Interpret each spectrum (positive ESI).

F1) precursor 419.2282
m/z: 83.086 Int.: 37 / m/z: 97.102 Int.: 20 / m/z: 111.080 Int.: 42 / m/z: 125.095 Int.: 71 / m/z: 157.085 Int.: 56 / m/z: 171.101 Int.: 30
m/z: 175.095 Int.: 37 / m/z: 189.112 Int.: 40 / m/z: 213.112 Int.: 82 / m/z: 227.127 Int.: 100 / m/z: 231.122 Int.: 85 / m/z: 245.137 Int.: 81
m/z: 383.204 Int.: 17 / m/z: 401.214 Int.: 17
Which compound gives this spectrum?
Best ion formula, uncertain: C20H35O9+. Eluted at 4.6 min.
Assigned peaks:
  83.086 C6H11+
  97.102 C7H13+
  111.080 C7H11O+
  125.095 C8H13O+
  157.085 C8H13O3+
  171.101 C9H15O3+
  175.095 C8H15O4+
  189.112 C9H17O4+
  213.112 C11H17O4+
  227.127 C12H19O4+
  231.122 C11H19O5+
  245.137 C12H21O5+
  383.204 C20H31O7+ (loss of 2 H2O)
  401.214 C20H33O8+ (loss of H2O)

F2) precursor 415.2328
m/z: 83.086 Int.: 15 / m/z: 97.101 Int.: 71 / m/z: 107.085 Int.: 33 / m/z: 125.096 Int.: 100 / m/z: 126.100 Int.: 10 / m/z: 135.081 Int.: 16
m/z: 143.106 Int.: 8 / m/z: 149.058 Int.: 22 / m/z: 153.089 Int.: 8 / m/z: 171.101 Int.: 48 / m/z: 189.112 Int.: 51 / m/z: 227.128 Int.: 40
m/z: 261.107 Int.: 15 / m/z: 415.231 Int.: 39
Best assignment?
Best ion formula, uncertain: C21H35O8+. Confidence 0.67. Eluted at 4.8 min.
Assigned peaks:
  83.086 C6H11+
  97.101 C7H13+
  107.085 C8H11+
  125.096 C8H13O+
  135.081 C9H11O+
  143.106 C8H15O2+
  149.058 C9H9O2+
  153.089 C9H13O2+
  171.101 C9H15O3+
  189.112 C9H17O4+
  227.128 C12H19O4+
  415.231 precursor

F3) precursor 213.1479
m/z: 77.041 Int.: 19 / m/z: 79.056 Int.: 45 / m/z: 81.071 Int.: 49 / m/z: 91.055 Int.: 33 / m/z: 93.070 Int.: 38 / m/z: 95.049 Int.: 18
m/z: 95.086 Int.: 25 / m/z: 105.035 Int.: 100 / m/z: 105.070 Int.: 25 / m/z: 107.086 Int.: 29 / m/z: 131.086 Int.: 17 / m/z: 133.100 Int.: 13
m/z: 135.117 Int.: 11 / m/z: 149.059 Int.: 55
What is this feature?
The ion is C12H21O3+. Eluted at 4.7 min.

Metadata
Source: Homo sapiens
MS platform: maXis
Preparation in this study: Samples extracted with ethanol; C18 reversed-phase UPLC on a Bruker maXis Impact QTOF, positive polarity LC-MS/MS.
This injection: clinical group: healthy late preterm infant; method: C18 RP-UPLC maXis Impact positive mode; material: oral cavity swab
